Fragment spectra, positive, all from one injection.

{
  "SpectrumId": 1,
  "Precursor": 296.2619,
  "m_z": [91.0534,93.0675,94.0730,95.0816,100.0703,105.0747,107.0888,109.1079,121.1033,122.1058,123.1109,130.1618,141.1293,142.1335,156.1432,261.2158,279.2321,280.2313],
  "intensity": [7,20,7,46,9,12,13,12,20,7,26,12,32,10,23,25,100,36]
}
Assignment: Composition C18H34NO2+; not identified further. Some main peaks are unassigned, so the spectrum may be mixed. Observed at 1364 s.

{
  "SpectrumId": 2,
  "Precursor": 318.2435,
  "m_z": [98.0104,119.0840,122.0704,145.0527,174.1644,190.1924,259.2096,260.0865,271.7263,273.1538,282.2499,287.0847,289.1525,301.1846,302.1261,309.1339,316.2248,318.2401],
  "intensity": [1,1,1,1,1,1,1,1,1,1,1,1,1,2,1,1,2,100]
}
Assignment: Composition C18H33NNaO2+; not identified further. This ion alone may not settle the call. Observed at 1366 s.

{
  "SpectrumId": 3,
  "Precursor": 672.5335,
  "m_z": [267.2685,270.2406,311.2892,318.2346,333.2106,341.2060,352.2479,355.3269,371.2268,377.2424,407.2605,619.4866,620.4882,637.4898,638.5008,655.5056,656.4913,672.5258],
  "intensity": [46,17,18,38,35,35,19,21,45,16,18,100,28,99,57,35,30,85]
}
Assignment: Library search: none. No confident formula. Losses from the precursor: NH3 to 655.5056, H2O + NH3 to 637.4898. Observed at 1368 s.

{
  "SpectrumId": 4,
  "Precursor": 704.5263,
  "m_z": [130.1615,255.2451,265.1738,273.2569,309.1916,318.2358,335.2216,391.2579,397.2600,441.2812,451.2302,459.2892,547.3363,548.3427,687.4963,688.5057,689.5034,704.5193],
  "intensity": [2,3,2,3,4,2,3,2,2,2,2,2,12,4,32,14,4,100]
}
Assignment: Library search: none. Ranked ion formulas (unconfirmed): C40H70N3O7+ (score 0.40, explains 90%). Losses from the precursor: NH3 to 687.4963. Observed at 1379 s.

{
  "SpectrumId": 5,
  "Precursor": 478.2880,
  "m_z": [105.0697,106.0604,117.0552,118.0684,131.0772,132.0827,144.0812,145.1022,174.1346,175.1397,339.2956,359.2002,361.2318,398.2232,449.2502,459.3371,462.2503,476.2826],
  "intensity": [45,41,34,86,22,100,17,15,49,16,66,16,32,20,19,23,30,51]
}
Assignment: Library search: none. No confident formula. Small ions: 145.1022 C11H13+, 144.0812 C10H10N+, 117.0552 C5H9O3+, 105.0697 C8H9+. Observed at 1380 s.

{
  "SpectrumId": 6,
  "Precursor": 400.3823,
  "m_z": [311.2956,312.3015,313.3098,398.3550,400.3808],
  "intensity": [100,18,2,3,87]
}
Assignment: [M]+ of C24H50NO3; a weak lead is 2-hydroxyethyl-dimethyl-(2-octadecanoyloxyethyl)azanium, CCCCCCCCCCCCCCCCCC(=O)OCC[N+](C)(C)CCO or something close to it. Observed at 1384 s.
Peak formulas, by exact mass: 311.2956 C20H39O2+ loss of C4H11NO; 400.3808 precursor
Structure candidates for C24H50NO3 [M]+, most likely first: 2-hydroxyethyl-dimethyl-(2-octadecanoyloxyethyl)azanium, CCCCCCCCCCCCCCCCCC(=O)OCC[N+](C)(C)CCO 59%; something else 41%

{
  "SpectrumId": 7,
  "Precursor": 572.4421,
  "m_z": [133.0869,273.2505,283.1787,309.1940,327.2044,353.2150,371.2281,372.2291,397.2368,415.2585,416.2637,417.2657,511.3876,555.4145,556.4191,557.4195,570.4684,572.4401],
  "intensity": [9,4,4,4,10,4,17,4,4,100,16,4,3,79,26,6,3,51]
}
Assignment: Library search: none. No confident formula. Losses from the precursor: NH3 to 555.4145. Small ions: 133.0869 C6H13O3+. Observed at 1394 s.

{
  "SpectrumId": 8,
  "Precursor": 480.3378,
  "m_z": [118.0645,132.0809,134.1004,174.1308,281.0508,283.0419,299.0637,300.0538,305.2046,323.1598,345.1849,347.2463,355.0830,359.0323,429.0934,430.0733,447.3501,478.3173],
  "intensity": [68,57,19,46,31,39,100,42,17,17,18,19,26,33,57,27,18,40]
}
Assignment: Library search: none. No confident formula. Small ions: 132.0809 C9H10N+. Observed at 1395 s.

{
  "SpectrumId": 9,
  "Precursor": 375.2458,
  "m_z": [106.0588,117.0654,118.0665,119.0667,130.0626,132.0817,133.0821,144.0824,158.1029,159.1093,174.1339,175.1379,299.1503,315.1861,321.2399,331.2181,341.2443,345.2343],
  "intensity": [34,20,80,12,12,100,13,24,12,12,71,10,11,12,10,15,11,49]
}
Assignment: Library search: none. No confident formula. Losses from the precursor: CH2O to 345.2343. Small ions: 132.0817 C9H10N+, 118.0665 C8H8N+, 117.0654 C4H9N2O2+. Observed at 1397 s.

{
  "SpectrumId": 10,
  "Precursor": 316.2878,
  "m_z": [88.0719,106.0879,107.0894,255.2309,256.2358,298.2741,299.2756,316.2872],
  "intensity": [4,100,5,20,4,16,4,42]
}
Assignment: Best ion formula, uncertain: C18H38NO3+. This spectrum alone may not be enough to confirm it. Some main peaks are unassigned, so the spectrum may be mixed. Observed at 1402 s.

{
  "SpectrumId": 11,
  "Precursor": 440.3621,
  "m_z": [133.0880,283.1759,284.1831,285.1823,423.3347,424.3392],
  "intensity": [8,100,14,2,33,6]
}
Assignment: Likely formula C22H46O7 ([M+NH4]+, ion C22H50NO7+). Observed at 1408 s.
Peak formulas, by exact mass: 283.1759 C12H27O7+; 423.3347 C22H47O7+ loss of NH3
Structure candidates for C22H46O7 [M+NH4]+, most likely first: CCCCCCCCCCOCCOCCOCCOCCOCCOCCO 24%; CCCCCCCCC(C)OCCOCCOCCOCCOCCOCCO (in silico) 3%; something else 73%

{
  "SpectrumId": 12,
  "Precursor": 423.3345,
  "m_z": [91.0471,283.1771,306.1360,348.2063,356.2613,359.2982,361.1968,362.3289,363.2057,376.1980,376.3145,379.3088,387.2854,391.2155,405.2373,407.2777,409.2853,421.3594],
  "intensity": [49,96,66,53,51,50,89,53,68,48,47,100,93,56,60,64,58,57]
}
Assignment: Best ion formula, uncertain: C22H47O7+. This ion alone may not settle the call. Some main peaks are unassigned, so the spectrum may be mixed. Observed at 1409 s.

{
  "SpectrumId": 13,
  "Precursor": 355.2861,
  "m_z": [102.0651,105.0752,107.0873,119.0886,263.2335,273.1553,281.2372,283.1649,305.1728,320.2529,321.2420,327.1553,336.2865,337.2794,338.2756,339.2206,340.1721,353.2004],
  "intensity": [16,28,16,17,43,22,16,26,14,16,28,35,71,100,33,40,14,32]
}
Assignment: Best ion formula, uncertain: C21H39O4+. This spectrum alone may not be enough to confirm it. Some main peaks are unassigned, so the spectrum may be mixed. Observed at 1412 s.

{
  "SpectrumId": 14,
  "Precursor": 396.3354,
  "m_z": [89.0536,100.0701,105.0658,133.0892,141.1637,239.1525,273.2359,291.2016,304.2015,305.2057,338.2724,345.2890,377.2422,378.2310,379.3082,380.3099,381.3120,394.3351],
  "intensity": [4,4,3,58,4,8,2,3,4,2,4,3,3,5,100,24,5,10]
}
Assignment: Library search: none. No confident formula. Observed at 1412 s.

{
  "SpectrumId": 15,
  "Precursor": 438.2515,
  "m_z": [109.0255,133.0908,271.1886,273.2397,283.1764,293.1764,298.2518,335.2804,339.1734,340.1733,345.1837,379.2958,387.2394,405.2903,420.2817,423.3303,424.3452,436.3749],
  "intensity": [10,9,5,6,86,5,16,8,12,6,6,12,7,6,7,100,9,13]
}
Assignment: Best ion formula, uncertain: C23H36NO7+. Observed at 1418 s.

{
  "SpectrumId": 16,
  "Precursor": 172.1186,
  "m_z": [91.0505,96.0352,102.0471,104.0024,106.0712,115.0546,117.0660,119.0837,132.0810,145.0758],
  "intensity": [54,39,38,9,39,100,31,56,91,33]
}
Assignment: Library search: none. No confident formula. Observed at 1426 s.

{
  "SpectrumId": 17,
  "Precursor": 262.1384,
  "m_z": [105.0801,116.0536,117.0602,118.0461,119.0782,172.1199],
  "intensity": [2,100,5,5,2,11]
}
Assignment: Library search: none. Ranked ion formulas (unconfirmed): C14H20N3S+ (score 0.22, explains 48%). Observed at 1428 s.

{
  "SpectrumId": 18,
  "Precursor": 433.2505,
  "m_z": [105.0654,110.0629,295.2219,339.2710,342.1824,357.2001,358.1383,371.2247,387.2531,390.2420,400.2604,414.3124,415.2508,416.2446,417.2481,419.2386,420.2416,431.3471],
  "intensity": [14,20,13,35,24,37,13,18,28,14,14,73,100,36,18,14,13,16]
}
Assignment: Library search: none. No confident formula. Losses from the precursor: HNCO to 390.2420, C3H9NO2 to 342.1824. Small ions: 105.0654 C3H9N2O2+. Observed at 1431 s.

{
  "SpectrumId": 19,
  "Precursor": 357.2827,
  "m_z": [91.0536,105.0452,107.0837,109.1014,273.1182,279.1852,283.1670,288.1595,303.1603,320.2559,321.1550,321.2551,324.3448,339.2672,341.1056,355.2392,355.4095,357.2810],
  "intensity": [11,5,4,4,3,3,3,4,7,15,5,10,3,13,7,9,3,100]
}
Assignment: Best ion formula, uncertain: C24H37O2+. Observed at 1433 s.

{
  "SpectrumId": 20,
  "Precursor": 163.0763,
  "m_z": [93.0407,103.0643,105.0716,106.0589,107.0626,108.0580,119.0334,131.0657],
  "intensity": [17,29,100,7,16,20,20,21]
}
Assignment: Best ion formula, uncertain: C10H11O2+. A better scan would help confirm this. Some main peaks are unassigned, so the spectrum may be mixed. Observed at 1433 s.

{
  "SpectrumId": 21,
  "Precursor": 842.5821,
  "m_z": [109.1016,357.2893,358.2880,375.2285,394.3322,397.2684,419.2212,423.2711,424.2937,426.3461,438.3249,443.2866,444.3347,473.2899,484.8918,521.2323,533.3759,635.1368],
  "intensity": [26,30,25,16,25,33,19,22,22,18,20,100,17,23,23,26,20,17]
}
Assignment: Best ion formula, uncertain: C42H85NO13P+. Observed at 1434 s.
Peak formulas, by exact mass: 109.1016 C8H13+; 375.2285 C19H36O5P+; 394.3322 C24H44NO3+; 423.2711 C31H35O+; 424.2937 C20H42NO8+; 438.3249 C25H44NO5+; 444.3347 C24H46NO6+; 473.2899 C21H46O9P+

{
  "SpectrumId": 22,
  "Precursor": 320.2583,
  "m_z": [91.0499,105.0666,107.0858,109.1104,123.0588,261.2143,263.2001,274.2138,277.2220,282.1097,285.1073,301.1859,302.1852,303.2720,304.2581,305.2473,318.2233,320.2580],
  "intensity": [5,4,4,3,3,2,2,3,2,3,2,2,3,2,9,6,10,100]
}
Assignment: Best ion formula, uncertain: C18H35NNaO2+. This ion alone may not settle the call. Observed at 1445 s.

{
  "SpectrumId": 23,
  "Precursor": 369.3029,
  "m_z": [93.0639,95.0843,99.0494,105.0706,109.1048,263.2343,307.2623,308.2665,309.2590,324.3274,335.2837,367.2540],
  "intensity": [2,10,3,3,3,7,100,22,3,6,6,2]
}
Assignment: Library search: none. Ranked ion formulas (unconfirmed): C22H41O4+ (score 0.13, explains 26%). Observed at 1448 s.

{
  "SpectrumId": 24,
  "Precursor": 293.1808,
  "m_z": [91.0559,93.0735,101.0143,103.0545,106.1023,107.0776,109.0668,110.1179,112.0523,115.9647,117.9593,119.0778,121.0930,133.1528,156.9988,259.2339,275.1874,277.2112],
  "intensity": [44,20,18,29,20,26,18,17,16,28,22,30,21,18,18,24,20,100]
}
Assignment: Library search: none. No confident formula. Observed at 1449 s.

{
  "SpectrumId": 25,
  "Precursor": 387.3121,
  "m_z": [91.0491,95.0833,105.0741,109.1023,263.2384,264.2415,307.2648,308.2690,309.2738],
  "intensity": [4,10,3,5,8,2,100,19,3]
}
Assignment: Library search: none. Ranked ion formulas (unconfirmed): C22H43O5+ (score 0.40, explains 38%). Observed at 1452 s.

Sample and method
Mass spectrometer: micrOTOF-Q II
Preparation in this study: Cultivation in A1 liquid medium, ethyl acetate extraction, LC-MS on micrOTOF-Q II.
Run details: medium: A1 liquid medium; material: culture extract; extract: ethyl acetate; run type: medium control
Data set: Dataset Creation from GNPS Molcular Networking - LOTE03
Tags: Marine, Bacteria
